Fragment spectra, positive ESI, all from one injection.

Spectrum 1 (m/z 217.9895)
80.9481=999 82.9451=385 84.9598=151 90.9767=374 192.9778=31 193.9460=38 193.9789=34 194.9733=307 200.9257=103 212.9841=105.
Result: Reads as inorganic or metal-containing ion. (p = 0.80). Retention time: 14 s.

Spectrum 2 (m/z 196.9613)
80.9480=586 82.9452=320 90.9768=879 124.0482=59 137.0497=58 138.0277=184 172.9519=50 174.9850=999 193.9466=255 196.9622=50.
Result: Reads as inorganic or metal-containing ion. (p = 0.65). Retention time: 15 s.

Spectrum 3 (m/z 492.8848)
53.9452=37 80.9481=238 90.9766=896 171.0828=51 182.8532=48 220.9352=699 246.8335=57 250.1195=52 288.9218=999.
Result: Reads as inorganic or metal-containing ion. (p = 0.80). Retention time: 16 s.

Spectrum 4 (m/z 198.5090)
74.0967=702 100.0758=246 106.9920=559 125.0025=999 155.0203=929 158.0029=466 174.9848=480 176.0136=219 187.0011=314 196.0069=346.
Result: Unknown. Retention time: 163 s.

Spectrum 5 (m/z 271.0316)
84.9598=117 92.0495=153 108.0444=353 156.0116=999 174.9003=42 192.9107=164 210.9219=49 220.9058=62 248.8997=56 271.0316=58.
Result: Likely sulfamethizole, Cc1nnc(NS(=O)(=O)c2ccc(N)cc2)s1 (C9H10N4O2S2, [M+H]+). Likely class: Benzene and substituted derivatives. (p = 0.78). Retention time: 174 s.
Possible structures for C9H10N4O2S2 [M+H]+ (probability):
- 78% sulfamethizole, Cc1nnc(NS(=O)(=O)c2ccc(N)cc2)s1
- 7% Cc1nsc(NS(=O)(=O)c2ccc(N)cc2)n1
- 15% not listed
Peak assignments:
- 271.0316 = precursor
- 156.0116 = C6H6NO2S+ (*S(=O)(=O)c1ccc(N)cc1)
- 108.0444 = C6H6NO+
- 92.0495 = C6H6N+ (*c1ccc(N)cc1)

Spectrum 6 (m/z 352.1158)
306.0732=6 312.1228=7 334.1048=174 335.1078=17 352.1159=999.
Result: Ion C18H19NNaO5+, likely [M+Na]+ of C18H19NO5; structure open. (p = 0.74). Retention time: 252 s.
Peak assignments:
- 352.1159 = precursor
- 334.1048 = C18H17NNaO4+

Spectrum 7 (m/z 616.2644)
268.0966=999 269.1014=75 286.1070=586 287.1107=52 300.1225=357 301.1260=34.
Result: Ion C34H38N3O8+, likely [2M+NH4]+ of C17H17NO4; structure open. This ion alone may not settle the call. (p = 0.82). Retention time: 293 s.
Peak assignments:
- 300.1225 = C17H18NO4+
- 286.1070 = C16H16NO4+
- 268.0966 = C16H14NO3+

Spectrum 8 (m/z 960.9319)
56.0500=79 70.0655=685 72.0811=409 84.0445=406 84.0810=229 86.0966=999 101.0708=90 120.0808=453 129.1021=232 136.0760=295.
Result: No confident match or formula. Retention time: 296 s.

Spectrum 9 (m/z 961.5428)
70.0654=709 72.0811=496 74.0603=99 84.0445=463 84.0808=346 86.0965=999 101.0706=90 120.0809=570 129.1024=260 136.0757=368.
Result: Unknown. Retention time: 297 s.

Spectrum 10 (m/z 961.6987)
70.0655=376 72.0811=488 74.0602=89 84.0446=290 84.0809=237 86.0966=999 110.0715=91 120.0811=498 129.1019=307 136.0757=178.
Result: Not annotated. Retention time: 308 s.
